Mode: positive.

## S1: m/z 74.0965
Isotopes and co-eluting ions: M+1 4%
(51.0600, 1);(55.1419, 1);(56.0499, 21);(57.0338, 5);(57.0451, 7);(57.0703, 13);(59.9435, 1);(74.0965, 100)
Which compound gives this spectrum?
Composition C4H12N+; not identified further. Retention time: 1233 s. Energy setting: 53.

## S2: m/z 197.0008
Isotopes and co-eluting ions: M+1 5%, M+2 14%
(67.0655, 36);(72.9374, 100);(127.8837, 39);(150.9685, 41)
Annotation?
Reads as inorganic or metal-containing ion. (p = 0.65). Retention time: 1234 s. Energy setting: 53.

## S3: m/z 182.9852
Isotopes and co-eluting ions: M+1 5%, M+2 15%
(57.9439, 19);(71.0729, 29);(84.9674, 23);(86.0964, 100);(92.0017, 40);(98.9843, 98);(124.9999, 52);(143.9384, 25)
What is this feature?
Reads as inorganic or metal-containing ion. A better scan would help confirm this. (p = 0.78). Retention time: 1234 s. Energy setting: 53.

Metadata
Species: Mus musculus
MS platform: Thermo Q Exactive Orbitrap
Preparation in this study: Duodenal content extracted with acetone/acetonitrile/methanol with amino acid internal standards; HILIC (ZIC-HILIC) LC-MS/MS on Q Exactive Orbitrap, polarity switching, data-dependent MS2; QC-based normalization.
Material: duodenum intestinal content
Sample: chromatography: HILIC; Merck SeQuant ZIC-HILIC (150 x 2.1 mm, 5 µm)
Data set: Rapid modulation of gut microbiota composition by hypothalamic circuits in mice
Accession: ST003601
